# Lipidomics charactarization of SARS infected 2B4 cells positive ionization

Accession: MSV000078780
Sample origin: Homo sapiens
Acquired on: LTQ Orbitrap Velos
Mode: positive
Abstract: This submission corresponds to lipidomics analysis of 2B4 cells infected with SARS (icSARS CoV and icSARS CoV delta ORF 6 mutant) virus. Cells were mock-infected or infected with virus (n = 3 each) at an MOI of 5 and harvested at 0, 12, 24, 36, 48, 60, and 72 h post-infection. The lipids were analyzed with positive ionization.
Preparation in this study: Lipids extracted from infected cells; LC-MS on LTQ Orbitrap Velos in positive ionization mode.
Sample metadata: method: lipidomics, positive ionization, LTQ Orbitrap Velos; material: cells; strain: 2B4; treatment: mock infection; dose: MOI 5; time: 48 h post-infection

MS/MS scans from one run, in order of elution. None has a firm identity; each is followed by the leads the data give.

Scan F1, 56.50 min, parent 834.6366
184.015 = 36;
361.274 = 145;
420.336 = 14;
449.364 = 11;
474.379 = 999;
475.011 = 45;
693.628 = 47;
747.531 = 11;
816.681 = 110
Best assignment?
The ion is C49H89NO7P+. This scan alone may not settle the call.

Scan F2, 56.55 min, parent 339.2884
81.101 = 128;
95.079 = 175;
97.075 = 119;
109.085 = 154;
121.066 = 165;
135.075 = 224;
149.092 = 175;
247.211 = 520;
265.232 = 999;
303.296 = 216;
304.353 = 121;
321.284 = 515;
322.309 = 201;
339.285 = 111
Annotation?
The ion is C21H39O3+. This scan alone may not settle the call. Much of the strong signal is not assigned to this ion.

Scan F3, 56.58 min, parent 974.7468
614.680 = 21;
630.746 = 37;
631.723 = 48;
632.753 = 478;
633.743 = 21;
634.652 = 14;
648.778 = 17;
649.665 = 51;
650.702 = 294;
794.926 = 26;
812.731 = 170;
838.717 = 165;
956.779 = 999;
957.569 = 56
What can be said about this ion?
Best ion formula, uncertain: C54H104NO13+. This scan alone may not settle the call.

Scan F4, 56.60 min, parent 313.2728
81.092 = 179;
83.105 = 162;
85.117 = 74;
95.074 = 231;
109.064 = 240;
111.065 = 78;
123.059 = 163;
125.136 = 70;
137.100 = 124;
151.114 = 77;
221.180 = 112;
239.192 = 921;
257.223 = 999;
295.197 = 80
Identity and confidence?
Best ion formula, uncertain: C19H37O3+. This scan alone may not settle the call. Much of the strong signal is not assigned to this ion.

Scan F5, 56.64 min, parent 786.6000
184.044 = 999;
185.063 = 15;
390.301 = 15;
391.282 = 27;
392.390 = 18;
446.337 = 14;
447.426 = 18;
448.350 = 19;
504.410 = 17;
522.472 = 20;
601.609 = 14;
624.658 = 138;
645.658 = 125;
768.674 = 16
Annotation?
Best ion formula, uncertain: C44H85NO8P+. This scan alone may not settle the call.

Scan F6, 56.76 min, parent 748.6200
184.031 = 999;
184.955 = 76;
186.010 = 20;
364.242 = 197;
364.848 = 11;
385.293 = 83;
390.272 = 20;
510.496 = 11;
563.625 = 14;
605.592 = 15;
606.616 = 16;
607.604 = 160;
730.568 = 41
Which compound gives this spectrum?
Best ion formula, uncertain: C42H87NO7P+.

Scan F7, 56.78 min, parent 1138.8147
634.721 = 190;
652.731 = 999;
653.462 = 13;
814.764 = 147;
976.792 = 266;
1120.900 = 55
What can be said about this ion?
Best ion formula, uncertain: C60H116NO18+. This scan alone may not settle the call.

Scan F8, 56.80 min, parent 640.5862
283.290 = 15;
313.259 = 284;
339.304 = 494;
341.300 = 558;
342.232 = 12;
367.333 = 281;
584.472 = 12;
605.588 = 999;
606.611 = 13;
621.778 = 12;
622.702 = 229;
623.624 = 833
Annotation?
Best ion formula, uncertain: C39H78NO5+. Much of the strong signal is not assigned to this ion.

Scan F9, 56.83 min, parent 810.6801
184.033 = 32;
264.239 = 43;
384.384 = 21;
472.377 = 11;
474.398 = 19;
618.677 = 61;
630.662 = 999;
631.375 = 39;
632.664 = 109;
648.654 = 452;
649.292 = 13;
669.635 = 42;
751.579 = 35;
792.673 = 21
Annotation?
Best ion formula, uncertain: C48H92NO8+. This scan alone may not settle the call.

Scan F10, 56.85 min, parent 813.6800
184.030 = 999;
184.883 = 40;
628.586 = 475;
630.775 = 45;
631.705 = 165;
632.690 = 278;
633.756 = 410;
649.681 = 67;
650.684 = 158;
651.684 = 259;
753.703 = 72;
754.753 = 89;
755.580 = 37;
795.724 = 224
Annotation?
Best ion formula, uncertain: C47H94N2O6P+. This scan alone may not settle the call.

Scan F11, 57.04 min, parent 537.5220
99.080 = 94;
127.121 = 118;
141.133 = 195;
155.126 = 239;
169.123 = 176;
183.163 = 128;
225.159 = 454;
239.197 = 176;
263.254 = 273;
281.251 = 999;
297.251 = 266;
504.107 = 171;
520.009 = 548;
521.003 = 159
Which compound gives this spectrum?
Low-mass fragments fit 169.123 C10H17O2+, 99.080 C6H11O+. No confident formula. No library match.

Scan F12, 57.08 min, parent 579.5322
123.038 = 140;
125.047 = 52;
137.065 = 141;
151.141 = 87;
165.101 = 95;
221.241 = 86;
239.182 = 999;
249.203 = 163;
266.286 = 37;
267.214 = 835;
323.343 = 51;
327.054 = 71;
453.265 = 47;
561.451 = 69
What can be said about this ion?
The ion is C37H71O4+. This scan alone may not settle the call.

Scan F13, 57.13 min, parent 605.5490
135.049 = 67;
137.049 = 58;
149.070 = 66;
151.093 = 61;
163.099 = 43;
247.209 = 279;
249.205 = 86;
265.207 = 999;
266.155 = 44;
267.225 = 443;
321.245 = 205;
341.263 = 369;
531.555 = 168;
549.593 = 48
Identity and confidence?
The ion is C39H73O4+. This scan alone may not settle the call. Much of the strong signal is not assigned to this ion.

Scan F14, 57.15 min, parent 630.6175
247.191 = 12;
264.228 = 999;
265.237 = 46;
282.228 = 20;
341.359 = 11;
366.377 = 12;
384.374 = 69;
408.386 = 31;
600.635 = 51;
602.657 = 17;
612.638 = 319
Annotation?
Best ion formula, uncertain: C42H80NO2+. This scan alone may not settle the call. Much of the strong signal is not assigned to this ion.

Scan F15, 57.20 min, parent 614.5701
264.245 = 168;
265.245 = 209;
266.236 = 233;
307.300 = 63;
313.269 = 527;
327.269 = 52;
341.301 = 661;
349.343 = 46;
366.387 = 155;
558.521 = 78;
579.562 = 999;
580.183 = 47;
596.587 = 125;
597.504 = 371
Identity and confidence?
Best ion formula, uncertain: C37H76NO5+.

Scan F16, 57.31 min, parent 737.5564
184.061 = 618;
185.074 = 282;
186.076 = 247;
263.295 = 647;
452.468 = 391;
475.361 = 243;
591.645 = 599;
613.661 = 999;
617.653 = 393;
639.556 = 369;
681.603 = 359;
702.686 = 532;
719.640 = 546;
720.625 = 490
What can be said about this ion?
Best ion formula, uncertain: C42H78N2O6P+. This scan alone may not settle the call. Much of the strong signal is not assigned to this ion.

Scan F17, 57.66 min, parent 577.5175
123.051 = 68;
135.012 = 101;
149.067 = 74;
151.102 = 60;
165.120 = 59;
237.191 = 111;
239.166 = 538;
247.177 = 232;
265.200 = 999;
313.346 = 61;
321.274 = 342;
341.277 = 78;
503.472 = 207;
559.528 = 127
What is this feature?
The ion is C37H69O4+. This scan alone may not settle the call.

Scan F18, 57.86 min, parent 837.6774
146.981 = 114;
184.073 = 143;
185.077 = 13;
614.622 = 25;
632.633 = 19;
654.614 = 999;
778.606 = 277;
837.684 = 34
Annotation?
Likely the lipid SM 42:1;O2 (C47H95N2O6P, [M+Na]+). Confidence 0.81.
Assigned peaks: 837.684: C47H95N2NaO6P+ (precursor); 778.606: C44H86NNaO6P+; 654.614: C42H81NNaO2+; 146.981: C2H5NaO4P+

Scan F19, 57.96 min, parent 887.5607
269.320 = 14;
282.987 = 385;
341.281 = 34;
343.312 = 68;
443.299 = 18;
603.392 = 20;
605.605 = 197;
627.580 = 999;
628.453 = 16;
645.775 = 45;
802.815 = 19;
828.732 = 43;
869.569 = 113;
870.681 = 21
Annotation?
Likely the lipid PI 38:4 (C47H83O13P, [M+H]+). This scan alone may not settle the call. Confidence 0.75.
Assigned peaks: 627.580: C39H80O3P+

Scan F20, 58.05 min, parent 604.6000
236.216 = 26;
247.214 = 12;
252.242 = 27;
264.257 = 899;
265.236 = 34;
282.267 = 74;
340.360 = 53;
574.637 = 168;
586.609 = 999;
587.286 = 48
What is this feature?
The ion is C40H78NO2+. This scan alone may not settle the call. Much of the strong signal is not assigned to this ion.

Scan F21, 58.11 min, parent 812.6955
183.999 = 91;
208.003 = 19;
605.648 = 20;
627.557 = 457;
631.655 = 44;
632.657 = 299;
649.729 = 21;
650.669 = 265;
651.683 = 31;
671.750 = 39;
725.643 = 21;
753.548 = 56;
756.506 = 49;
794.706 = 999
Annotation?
The ion is C48H94NO8+. This scan alone may not settle the call.

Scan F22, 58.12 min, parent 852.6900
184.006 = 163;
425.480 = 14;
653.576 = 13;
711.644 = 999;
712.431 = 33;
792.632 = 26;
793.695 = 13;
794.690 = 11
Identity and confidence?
Best ion formula, uncertain: C48H95NNaO9+. This ion alone may not settle the call.

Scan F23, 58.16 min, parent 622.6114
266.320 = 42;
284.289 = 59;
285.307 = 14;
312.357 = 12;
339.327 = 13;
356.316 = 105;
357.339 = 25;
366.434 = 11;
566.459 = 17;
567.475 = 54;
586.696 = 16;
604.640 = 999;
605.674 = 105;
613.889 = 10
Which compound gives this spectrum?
Best ion formula, uncertain: C40H80NO3+.

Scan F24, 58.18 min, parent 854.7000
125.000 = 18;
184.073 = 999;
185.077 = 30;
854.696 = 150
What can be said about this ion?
Ion C50H97NO7P+, likely [M+H]+ of C50H96NO7P; structure open. Confidence 0.84.
Assigned peaks: 854.696: C50H97NO7P+ (precursor); 184.073: C5H15NO4P+

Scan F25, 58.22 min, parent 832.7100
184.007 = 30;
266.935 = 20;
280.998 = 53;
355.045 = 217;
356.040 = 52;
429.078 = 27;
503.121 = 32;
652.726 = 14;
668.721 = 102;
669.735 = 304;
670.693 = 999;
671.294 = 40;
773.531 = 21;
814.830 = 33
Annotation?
Best ion formula, uncertain: C48H96NO9+. What was isolated is the M+2 isotope of that ion.

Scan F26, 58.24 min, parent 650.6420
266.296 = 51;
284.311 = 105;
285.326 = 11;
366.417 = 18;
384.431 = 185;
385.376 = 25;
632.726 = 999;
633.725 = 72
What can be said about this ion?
The ion is C42H84NO3+. This scan alone may not settle the call.

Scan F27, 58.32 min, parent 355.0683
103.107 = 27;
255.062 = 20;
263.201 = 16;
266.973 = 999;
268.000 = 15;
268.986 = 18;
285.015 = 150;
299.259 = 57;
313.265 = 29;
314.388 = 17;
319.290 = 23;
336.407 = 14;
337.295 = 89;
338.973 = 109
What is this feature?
Reads as siloxane background ion. This scan alone may not settle the call. Confidence 0.93.

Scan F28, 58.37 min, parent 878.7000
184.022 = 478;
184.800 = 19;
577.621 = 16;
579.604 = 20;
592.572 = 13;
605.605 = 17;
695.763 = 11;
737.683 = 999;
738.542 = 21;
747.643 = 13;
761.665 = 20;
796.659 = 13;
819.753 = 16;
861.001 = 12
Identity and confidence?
Best ion formula, uncertain: C52H97NO7P+. This scan alone may not settle the call.

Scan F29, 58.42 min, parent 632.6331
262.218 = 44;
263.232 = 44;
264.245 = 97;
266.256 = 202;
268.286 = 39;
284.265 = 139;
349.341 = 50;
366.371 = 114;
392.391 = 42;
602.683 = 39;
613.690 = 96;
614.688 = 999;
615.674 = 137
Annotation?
The ion is C42H82NO2+. This scan alone may not settle the call.
